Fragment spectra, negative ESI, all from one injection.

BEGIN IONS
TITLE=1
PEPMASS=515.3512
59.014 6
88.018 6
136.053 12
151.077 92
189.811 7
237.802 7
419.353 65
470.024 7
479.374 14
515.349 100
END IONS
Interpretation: Losses from the precursor: HCl to 479.374. Fragments with one fitting formula: 59.014 C2H3O2-. No formula scored well. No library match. Collision energy 27.5.

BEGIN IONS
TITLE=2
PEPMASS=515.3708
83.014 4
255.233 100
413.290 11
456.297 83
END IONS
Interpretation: Losses from the precursor: C3H9N to 456.297. Candidate ion formulas, none certain: C27H51N2O7- 0.54. Assuming C27H51N2O7-: peaks explained: 456.297 C24H42NO7-, 413.290 C23H41O6-, 255.233 C16H31O2-, 83.014 C4H3O2-. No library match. Collision energy 27.5.

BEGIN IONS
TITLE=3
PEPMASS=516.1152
282.079 7 C16H12NO4-
310.073 100 C17H12NO5-
354.061 5 C18H12NO7-
516.115 14 precursor
END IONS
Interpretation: Best ion formula, uncertain: C24H22NO12-. Confidence 0.51. Collision energy 27.5.

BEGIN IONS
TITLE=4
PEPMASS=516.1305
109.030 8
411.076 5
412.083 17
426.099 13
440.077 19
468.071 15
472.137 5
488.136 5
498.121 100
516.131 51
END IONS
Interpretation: Losses from the precursor: H2O to 498.121. Fragments with one fitting formula: 109.030 C6H5O2-. Candidate ion formulas, none certain: C20H26N3O11S- 0.11. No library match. Collision energy 27.5.

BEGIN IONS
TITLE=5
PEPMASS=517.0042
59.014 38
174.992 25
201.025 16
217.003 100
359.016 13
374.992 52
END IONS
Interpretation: Fragments with one fitting formula: 59.014 C2H3O2-. Candidate ion formulas, none certain: C17H13N2O15S- 0.12. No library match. Collision energy 27.5.

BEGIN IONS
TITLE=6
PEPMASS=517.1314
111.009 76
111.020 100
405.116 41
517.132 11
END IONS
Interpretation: Candidate ion formulas, none certain: C20H25N2O14- 0.83; C21H29N2O9S2- 0.09. If right, neutral C20H26N2O14, [M-H]-. Assuming C20H25N2O14-: peaks explained: 405.116 C15H21N2O11-, 111.020 C4H3N2O2-, 111.009 C5H3O3-. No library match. Collision energy 27.5.

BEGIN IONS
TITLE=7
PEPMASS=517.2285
59.014 5 C2H3O2-
71.014 10 C3H3O2-
83.050 4 C5H7O-
111.082 88 C7H11O-
129.092 5 C7H13O2-
173.082 100 C8H13O4-
317.213 8 C20H29O3-
327.217 5 C18H31O5-
339.087 6
517.229 79 precursor
END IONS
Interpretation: Best ion formula, uncertain: C24H37O12-. Confidence 0.81. Collision energy 27.5.

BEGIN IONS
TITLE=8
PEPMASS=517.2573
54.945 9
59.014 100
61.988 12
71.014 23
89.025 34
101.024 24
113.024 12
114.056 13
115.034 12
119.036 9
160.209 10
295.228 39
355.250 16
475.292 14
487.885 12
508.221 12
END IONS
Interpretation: Fragments with one fitting formula: 119.036 C5H3N4-, 114.056 C5H8NO2-, 113.024 C5H5O3-, 101.024 C4H5O3-, 89.025 C3H5O3-, 71.014 C3H3O2-, 59.014 C2H3O2-. No formula scored well. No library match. Collision energy 27.5.

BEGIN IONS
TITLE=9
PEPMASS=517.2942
78.959 12 O3P-
152.996 12 C3H6O5P-
163.016 11 C5H8O4P-
279.233 100 C18H31O2-
517.294 69 precursor
END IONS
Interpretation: Likely the lipid PA 23:2 (C26H47O8P, [M-H]-). Confidence 0.82. Collision energy 27.5.

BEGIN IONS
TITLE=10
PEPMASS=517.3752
59.014 100 C2H3O2-
89.024 4 C3H5O3-
END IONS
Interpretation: Best ion formula, uncertain: C28H53O8-. Confidence 0.52. Collision energy 27.5.

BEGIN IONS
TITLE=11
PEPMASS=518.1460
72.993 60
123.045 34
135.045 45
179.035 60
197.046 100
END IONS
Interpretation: Candidate ion formulas, none certain: C28H24NO9- 0.84. Assuming C28H24NO9-: main product ions: 197.046 C9H9O5-, 179.035 C9H7O4-, 135.045 C8H7O2-, 123.045 C7H7O2-, 72.993 C2HO3-. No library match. Collision energy 27.5.

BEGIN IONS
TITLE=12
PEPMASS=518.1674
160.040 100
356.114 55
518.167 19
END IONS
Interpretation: Losses from the precursor: C6H10O5 to 356.114. Candidate ion formulas, none certain: C25H28NO11- 0.86. If right, neutral C25H29NO11, [M-H]-. Assuming C25H28NO11-: fragments: 356.114 C19H18NO6-, 160.040 C9H6NO2-. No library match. Collision energy 27.5.

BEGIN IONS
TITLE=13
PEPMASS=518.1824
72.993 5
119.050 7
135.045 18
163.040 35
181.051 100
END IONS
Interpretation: Candidate ion formulas, none certain: C29H28NO8- 0.87. Assuming C29H28NO8-: fragment formulas: 181.051 C9H9O4-, 163.040 C9H7O3-, 135.045 C8H7O2-, 119.050 C8H7O-, 72.993 C2HO3-. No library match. Collision energy 27.5.

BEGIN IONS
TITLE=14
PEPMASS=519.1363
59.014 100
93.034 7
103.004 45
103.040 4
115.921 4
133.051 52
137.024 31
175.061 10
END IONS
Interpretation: Candidate ion formulas, none certain: C21H27O15- 0.82. If right, neutral C21H28O15, [M-H]-. Assuming C21H27O15-: main product ions: 175.061 C7H11O5-, 137.024 C7H5O3-, 133.051 C5H9O4-, 103.040 C4H7O3-, 103.004 C3H3O4-, 93.034 C6H5O-, 59.014 C2H3O2-. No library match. Collision energy 27.5.

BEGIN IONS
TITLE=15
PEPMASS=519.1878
59.014 8 C2H3O2-
71.014 6 C3H3O2-
83.014 54 C4H3O2-
89.025 7 C3H5O3-
101.025 4 C4H5O3-
121.030 4 C7H5O2-
122.037 8
123.045 4 C7H7O2-
137.061 17 C8H9O2-
187.097 6 C9H15O4-
221.083 7 C12H13O4-
342.111 9
357.135 100 C20H21O6-
459.187 4
519.192 7 precursor
END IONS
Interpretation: [M-H]- of C26H32O11; a weak lead is Styraxlignolide c, COc1ccc(CC2C(=O)OCC2Cc2ccc(OC3OC(CO)C(O)C(O)C3O)c(OC)c2)cc1O or something close to it. Likely class: Lignan glycosides. Confidence 0.52. Collision energy 27.5.

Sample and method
Source given for the study: Coptis chinensis
MS platform: Q Exactive
Dataset: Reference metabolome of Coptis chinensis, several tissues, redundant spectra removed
